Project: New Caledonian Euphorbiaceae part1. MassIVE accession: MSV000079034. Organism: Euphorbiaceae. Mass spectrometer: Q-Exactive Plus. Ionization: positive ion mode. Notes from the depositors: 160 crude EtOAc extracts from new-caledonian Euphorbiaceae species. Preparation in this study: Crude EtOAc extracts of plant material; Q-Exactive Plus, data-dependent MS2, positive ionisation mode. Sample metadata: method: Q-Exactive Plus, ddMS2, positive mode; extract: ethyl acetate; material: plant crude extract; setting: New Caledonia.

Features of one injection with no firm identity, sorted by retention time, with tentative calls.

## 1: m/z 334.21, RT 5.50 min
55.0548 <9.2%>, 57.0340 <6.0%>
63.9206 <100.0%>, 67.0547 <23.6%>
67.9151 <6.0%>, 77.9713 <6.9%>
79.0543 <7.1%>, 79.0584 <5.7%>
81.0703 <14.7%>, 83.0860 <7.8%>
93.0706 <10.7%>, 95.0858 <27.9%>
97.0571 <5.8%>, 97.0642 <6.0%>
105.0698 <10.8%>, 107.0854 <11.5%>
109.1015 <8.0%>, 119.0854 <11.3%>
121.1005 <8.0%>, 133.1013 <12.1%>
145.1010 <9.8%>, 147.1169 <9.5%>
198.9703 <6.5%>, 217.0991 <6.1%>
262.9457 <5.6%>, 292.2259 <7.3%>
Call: Low-mass fragments fit 119.0854 C9H11+, 109.1015 C8H13+, 107.0854 C8H11+, 105.0698 C8H9+, 95.0858 C7H11+, 83.0860 C6H11+, 81.0703 C6H9+, 79.0543 C6H7+, 67.0547 C5H7+, 57.0340 C3H5O+, 55.0548 C4H7+.

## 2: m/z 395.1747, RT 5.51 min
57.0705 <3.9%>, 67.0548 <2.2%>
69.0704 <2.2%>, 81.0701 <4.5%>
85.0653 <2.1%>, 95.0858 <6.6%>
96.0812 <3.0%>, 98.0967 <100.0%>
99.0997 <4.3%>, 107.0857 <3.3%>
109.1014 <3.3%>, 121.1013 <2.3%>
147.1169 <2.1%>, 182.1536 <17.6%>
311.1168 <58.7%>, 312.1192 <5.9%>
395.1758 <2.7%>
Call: Low-mass fragments fit 98.0967 C6H12N+, 95.0858 C7H11+.

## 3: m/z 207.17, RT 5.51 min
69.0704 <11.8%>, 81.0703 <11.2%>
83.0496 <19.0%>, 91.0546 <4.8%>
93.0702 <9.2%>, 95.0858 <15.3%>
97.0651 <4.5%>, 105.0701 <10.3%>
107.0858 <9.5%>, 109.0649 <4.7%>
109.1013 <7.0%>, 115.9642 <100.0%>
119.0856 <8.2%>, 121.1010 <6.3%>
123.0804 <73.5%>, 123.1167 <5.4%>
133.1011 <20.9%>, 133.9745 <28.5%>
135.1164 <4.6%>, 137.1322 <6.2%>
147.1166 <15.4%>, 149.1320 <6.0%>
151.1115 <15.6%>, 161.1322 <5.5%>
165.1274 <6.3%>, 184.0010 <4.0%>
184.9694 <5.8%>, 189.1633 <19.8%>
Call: No confident match or formula.

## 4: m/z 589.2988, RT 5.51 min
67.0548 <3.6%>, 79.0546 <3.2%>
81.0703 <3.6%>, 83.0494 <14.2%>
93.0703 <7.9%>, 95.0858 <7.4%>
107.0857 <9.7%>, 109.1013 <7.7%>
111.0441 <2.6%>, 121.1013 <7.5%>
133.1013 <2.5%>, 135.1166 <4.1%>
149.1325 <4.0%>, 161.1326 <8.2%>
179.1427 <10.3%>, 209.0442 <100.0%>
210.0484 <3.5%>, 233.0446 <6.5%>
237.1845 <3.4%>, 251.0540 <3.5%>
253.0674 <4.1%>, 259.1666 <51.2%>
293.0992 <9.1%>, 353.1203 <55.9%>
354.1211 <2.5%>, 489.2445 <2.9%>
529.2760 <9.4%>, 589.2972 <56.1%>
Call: Low-mass fragments fit 161.1326 C12H17+, 109.1013 C8H13+, 107.0857 C8H11+, 95.0858 C7H11+, 93.0703 C7H9+, 83.0494 C5H7O+.

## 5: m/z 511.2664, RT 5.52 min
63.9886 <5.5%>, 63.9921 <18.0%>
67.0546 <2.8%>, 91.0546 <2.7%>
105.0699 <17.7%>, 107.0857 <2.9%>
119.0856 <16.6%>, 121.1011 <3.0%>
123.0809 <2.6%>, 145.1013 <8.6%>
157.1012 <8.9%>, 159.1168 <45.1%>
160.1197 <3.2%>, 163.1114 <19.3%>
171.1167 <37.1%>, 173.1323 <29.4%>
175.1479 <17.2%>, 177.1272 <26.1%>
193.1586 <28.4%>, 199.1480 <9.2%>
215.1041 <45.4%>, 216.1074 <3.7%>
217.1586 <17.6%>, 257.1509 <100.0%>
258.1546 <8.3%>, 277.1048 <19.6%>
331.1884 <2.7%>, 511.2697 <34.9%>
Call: Low-mass fragments fit 173.1323 C13H17+, 171.1167 C13H15+, 159.1168 C12H15+, 157.1012 C12H13+, 119.0856 C9H11+, 105.0699 C8H9+.

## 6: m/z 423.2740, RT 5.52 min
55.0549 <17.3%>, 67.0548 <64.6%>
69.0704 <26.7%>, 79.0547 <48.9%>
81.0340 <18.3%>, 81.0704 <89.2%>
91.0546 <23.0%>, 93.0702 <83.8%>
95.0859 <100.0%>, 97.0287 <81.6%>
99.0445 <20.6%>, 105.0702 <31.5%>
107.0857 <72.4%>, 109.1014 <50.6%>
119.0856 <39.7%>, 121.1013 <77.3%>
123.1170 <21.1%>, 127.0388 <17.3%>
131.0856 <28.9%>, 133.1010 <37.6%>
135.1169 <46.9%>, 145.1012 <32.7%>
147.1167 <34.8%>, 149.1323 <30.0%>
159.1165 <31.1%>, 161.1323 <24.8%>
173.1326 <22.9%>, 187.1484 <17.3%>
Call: Low-mass fragments fit 173.1326 C13H17+, 161.1323 C12H17+, 149.1323 C11H17+, 131.0856 C10H11+, 127.0388 C6H7O3+, 119.0856 C9H11+, 109.1014 C8H13+, 107.0857 C8H11+, 105.0702 C8H9+, 99.0445 C5H7O2+, 97.0287 C5H5O2+, 95.0859 C7H11+, 93.0702 C7H9+, 91.0546 C7H7+, 81.0704 C6H9+, 81.0340 C5H5O+, 79.0547 C6H7+, 69.0704 C5H9+, 67.0548 C5H7+, 55.0549 C4H7+.

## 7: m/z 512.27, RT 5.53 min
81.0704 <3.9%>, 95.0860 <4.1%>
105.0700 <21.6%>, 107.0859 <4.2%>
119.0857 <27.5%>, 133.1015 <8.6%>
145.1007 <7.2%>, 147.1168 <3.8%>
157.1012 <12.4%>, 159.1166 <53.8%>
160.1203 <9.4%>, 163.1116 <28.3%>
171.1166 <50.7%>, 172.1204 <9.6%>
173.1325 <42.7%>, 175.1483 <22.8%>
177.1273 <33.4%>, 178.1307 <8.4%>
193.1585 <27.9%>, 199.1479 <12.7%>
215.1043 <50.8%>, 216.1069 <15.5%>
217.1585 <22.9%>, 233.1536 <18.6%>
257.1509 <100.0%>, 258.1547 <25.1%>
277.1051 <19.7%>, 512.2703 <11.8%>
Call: Tentative composition C28H40NaO7+. What was isolated is the M+1 isotope of that ion. Confidence 0.66.

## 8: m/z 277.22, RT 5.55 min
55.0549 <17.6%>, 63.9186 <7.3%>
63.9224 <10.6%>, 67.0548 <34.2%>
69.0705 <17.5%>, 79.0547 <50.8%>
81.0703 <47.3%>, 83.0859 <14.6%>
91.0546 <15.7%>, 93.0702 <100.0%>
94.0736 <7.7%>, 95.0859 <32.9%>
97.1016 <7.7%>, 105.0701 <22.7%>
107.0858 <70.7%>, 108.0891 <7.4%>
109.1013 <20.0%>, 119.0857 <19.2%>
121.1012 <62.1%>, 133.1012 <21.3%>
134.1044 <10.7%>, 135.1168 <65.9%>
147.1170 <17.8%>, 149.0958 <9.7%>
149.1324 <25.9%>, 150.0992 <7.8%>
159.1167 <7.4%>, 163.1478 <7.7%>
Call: Low-mass fragments fit 69.0705 C5H9+, 67.0548 C5H7+.
